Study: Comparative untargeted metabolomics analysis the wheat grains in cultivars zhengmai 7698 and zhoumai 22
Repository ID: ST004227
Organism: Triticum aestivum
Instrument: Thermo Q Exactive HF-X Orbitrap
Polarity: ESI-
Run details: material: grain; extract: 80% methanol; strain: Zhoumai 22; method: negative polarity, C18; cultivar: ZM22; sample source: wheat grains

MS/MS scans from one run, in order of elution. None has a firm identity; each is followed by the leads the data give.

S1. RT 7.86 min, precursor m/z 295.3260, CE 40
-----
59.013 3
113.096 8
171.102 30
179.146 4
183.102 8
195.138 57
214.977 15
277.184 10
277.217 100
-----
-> No formula scored well. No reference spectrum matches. The spectrum may be mixed.

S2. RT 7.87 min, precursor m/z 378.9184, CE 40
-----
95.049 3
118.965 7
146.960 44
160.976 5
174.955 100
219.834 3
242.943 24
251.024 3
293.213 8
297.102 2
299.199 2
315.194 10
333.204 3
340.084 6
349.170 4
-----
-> Reads as inorganic or metal-containing ion. (p = 0.80) The spectrum may be mixed.

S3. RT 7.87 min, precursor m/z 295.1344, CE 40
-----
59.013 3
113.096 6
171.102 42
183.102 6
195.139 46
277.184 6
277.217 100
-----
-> No formula scored well. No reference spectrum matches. The spectrum may be mixed.
